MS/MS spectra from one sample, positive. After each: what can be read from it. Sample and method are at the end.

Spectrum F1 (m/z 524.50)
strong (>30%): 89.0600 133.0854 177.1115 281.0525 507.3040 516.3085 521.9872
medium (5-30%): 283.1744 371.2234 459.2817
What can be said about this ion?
Reads as siloxane background ion. This scan alone may not settle the call. It comes off at 588 s.

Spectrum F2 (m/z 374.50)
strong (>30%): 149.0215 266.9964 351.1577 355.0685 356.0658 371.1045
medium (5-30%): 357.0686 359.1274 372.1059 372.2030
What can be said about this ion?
Reads as siloxane background ion. This scan alone may not settle the call. It comes off at 588 s.

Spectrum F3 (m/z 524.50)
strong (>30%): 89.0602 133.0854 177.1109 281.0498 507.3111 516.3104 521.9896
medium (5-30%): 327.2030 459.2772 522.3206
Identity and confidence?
Reads as siloxane background ion. This scan alone may not settle the call. It comes off at 588 s.

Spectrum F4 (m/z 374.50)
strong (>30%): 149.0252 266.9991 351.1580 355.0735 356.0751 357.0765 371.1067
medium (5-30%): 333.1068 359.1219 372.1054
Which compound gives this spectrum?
Reads as siloxane background ion. This scan alone may not settle the call. It comes off at 589 s.

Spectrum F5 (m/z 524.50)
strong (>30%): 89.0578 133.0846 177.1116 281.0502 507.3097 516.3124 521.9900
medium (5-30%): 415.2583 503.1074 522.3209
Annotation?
Reads as siloxane background ion. This scan alone may not settle the call. It comes off at 589 s.

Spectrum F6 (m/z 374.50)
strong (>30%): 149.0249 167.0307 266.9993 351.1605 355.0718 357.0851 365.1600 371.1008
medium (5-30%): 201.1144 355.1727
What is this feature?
Reads as siloxane background ion. This scan alone may not settle the call. It comes off at 590 s.

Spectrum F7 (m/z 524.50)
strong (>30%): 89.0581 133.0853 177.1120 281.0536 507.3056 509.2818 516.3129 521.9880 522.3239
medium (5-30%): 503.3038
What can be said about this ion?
Reads as siloxane background ion. This scan alone may not settle the call. It comes off at 590 s.

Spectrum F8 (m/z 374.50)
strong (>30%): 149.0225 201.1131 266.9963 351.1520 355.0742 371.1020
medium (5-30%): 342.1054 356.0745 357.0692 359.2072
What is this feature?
Reads as siloxane background ion. This scan alone may not settle the call. It comes off at 590 s.

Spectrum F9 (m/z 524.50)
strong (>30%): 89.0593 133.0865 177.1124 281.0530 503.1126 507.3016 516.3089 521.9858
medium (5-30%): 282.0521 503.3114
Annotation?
Reads as siloxane background ion. This scan alone may not settle the call. It comes off at 590 s.

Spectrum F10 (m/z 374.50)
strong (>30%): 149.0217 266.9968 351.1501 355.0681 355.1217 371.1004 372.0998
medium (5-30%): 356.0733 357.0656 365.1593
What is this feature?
Reads as siloxane background ion. This scan alone may not settle the call. It comes off at 591 s.

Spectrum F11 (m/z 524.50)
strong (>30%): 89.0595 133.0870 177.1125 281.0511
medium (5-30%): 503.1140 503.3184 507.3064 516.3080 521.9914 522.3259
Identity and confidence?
Reads as siloxane background ion. This scan alone may not settle the call. It comes off at 591 s.

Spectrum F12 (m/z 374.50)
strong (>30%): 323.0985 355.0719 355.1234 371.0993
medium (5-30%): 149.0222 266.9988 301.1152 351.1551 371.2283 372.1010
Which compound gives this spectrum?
Reads as siloxane background ion. This scan alone may not settle the call. It comes off at 592 s.

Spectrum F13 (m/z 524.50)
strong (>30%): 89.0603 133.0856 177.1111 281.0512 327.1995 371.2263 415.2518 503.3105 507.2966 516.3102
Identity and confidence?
Reads as siloxane background ion. This scan alone may not settle the call. It comes off at 592 s.

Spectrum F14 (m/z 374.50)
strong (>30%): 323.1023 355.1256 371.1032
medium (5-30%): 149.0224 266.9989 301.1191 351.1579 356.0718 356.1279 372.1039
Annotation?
Reads as siloxane background ion. This scan alone may not settle the call. It comes off at 592 s.

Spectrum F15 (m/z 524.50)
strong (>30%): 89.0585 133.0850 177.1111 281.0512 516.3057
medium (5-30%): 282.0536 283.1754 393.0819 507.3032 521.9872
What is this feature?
Reads as siloxane background ion. This scan alone may not settle the call. It comes off at 592 s.

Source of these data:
Organism or sample type: Homo sapiens
Mass spectrometer: TripleTOF 5600+
Sample: material: serum; method: SWATH positive mode; clinical group: NASH with hepatocellular carcinoma
Data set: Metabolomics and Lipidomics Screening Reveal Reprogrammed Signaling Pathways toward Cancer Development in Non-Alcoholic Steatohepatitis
Keywords: NASH, HCC, Cancer, Metabolomics
